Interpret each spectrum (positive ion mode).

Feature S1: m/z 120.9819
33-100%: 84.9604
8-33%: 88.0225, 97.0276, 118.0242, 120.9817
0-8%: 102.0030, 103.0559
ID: Likely inorganic or metal-containing ion. A better scan would help confirm this. RT 2.9 min.

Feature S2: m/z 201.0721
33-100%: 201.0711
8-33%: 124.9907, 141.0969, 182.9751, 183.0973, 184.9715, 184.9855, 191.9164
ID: Likely inorganic or metal-containing ion. A better scan would help confirm this. RT 2.6 min.

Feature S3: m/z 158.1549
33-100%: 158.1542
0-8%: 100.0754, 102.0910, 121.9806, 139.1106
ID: Ion C9H20NO+, likely [M+H]+ of C9H19NO; structure open. RT 3.1 min.
Possible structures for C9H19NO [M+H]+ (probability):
- N,N-dibutylformamide, CCCCN(C=O)CCCC (4%)
- N,2,4-trimethylhexanamide, CCC(C)CC(C)C(=O)NC (3%)
- N-tert-butyl-N-methylbutanamide, CCCC(=O)N(C)C(C)(C)C (3%)
- none of these (90%)
Peak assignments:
- m/z 100.0754 C5H10NO+ loss of C4H10
- m/z 102.0910 C5H12NO+ loss of C4H8
- m/z 158.1542 C9H20NO+ precursor

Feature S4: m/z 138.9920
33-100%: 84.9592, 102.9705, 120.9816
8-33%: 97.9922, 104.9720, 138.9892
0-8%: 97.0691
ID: Probably not a sample metabolite as such: calcium adduct ion, CaCH7O5+. RT 2.5 min.

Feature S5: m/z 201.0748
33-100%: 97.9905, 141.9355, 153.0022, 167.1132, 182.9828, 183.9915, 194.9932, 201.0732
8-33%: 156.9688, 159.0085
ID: Likely inorganic or metal-containing ion. A better scan would help confirm this. RT 3.1 min.

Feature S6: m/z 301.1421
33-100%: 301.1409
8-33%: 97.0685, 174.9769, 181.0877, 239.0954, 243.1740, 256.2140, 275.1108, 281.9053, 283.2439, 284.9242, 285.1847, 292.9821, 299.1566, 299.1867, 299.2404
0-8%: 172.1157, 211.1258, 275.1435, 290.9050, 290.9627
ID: Best ion formula, uncertain: C16H22NaO4+. Another ion of the same compound would help confirm this. Much of the strong signal is not assigned to this ion. RT 2.7 min.

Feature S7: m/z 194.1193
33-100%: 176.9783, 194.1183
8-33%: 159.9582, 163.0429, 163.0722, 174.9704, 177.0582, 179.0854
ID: Likely inorganic or metal-containing ion. A better scan would help confirm this. RT 3.3 min.

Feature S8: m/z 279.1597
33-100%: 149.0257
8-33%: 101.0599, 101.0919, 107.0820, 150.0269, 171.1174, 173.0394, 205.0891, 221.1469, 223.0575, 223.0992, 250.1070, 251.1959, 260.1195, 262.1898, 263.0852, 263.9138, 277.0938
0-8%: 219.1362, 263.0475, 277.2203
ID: Ion C16H23O4+, likely [M+H]+ of C16H22O4; structure open. Much of the strong signal is not assigned to this ion. RT 2.7 min.

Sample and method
Acquired on: maXis
Run type: blank
Method: C18 reverse phase, ESI positive, maXis
Study: Shiseido skin samples
Keywords: skin, beauty products
